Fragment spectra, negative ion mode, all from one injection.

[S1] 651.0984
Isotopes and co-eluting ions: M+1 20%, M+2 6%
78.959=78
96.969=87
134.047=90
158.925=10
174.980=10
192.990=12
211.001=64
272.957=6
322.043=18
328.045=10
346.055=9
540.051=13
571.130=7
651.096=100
C19H25N8O14P2-; most likely C19H26N8O14P2 as [M-H]-. No structure assigned. Likely class: Pyrimidine nucleotides. Estimated probability 0.99. Elutes at 5.8 min. Collision energy 35.
Ranked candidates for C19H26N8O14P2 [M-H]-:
  Nc1ccn(C2OC(COP(=O)(O)OC3C(CO)OC(n4cnc5c(N)ncnc54)C3O)C(OP(=O)(O)O)C2O)c(=O)n1: 17%
  Nc1ccn(C2OC(COP(=O)(O)OC3C(COP(=O)(O)O)OC(n4cnc5c(N)ncnc54)C3O)C(O)C2O)c(=O)n1: 6%
  Nc1ccn(C2OC(CO)C(OP(=O)(O)OCC3OC(n4cnc5c(N)ncnc54)C(O)C3OP(=O)(O)O)C2O)c(=O)n1 (in silico): 5%
  Nc1ccn(C2OC(COP(=O)(O)OC3C(CO)OC(n4cnc5c(N)ncnc54)C3OP(=O)(O)O)C(O)C2O)c(=O)n1: 4%
  something else: 68%
Peak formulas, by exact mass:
  651.096 C19H25N8O14P2- precursor
  571.130 C19H24N8O11P- (loss of HPO3)
  174.980 C5H4O5P-
  134.047 C5H4N5-
  96.969 H2O4P-
  78.959 O3P-

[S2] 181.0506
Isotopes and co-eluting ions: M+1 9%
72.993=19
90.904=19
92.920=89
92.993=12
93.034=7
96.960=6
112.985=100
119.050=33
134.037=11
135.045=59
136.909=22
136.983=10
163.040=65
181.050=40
Ion formula C9H9O4-; adduct and structure open. Much of the strong signal is not assigned to this ion. Elutes at 5.8 min. Collision energy 35.

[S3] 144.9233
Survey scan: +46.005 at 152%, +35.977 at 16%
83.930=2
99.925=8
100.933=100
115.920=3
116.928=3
Likely inorganic or metal-containing ion. Estimated probability 0.80. Elutes at 5.8 min. Collision energy 35.

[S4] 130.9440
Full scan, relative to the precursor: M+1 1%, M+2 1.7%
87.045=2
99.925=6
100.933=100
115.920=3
Likely inorganic or metal-containing ion. Estimated probability 0.80. Elutes at 5.8 min. Collision energy 35.

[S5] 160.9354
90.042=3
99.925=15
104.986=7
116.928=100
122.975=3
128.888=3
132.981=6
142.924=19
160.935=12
Likely inorganic or metal-containing ion. Estimated probability 0.80. Elutes at 5.8 min. Collision energy 35.

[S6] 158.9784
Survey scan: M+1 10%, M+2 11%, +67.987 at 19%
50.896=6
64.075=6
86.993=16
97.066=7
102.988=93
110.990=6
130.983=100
Reads as magnesium adduct ion (MgC3H3O6-). Estimated probability 0.86. Elutes at 5.8 min. Collision energy 35.

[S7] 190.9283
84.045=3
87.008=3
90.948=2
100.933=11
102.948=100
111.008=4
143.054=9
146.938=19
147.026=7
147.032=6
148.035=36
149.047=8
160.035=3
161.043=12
Likely inorganic or metal-containing ion. A better scan would help confirm this. Estimated probability 0.78. The spectrum may be mixed. Elutes at 5.8 min. Collision energy 35.

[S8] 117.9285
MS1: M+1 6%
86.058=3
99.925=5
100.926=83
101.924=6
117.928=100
Likely inorganic or metal-containing ion. A better scan would help confirm this. Estimated probability 0.78. Elutes at 5.8 min. Collision energy 35.

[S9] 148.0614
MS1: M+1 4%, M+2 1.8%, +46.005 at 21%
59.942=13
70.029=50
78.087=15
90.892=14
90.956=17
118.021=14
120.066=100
Tentative composition C5H10NO4-. A better scan would help confirm this. Estimated probability 0.89. Elutes at 5.9 min. Collision energy 35.
Peak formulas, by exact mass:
  120.066 C4H10NO3- (loss of CO)
  70.029 C3H4NO- (loss of C2H6O3)

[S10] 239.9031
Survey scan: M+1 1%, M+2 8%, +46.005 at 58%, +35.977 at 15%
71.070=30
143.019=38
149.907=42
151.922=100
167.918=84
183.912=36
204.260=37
Reads as iron adduct ion (FeC3H4O7S-). Estimated probability 0.71. Elutes at 5.8 min. Collision energy 35.

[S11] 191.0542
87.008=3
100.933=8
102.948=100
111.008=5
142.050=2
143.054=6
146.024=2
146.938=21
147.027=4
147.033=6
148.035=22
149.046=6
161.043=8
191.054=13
Tentative composition C10H8NO3-. What was isolated is the M+1 isotope of that ion. The spectrum may be mixed. Elutes at 5.8 min. Collision energy 35.

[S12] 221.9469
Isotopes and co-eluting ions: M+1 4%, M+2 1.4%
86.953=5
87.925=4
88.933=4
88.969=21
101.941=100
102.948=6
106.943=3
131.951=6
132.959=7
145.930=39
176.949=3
Likely inorganic or metal-containing ion. Estimated probability 0.80. Elutes at 5.8 min. Collision energy 35.

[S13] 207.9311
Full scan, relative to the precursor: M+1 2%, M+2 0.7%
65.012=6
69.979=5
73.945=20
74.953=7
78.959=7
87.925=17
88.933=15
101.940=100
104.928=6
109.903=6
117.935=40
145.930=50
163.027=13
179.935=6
Likely inorganic or metal-containing ion. Estimated probability 0.80. Elutes at 5.8 min. Collision energy 35.

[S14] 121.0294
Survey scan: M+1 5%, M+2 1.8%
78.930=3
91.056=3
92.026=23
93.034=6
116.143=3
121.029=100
[M-H]- of C7H6O2; a weak lead is 4-hydroxybenzaldehyde, O=Cc1ccc(O)cc1 or something close to it. Estimated probability 0.52. Elutes at 5.8 min. Collision energy 35.
Ranked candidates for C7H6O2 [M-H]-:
  4-hydroxybenzaldehyde, O=Cc1ccc(O)cc1: 41%
  3-Hydroxybenzaldehyde, O=Cc1cccc(O)c1: 17%
  2-Hydroxybenzaldehyde, O=Cc1ccccc1O: 11%
  something else: 31%
Peak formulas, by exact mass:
  121.029 C7H5O2- precursor
  93.034 C6H5O- (loss of CO)
  92.026 C6H4O-•

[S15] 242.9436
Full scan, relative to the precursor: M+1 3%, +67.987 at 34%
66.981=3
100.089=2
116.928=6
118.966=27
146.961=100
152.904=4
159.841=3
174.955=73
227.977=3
Likely inorganic or metal-containing ion. A better scan would help confirm this. Estimated probability 0.78. Elutes at 5.8 min. Collision energy 35.

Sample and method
Organism: Homo sapiens
MS platform: Thermo Fusion Tribrid Orbitrap
Preparation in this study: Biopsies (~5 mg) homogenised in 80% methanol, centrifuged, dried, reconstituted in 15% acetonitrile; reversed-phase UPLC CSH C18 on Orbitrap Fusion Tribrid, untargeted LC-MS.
Treatment: none (non-IBD control)
Clinical group: non-IBD control
Material: colon biopsy
Sample: sample source: Biopsy; factor: Control
Study: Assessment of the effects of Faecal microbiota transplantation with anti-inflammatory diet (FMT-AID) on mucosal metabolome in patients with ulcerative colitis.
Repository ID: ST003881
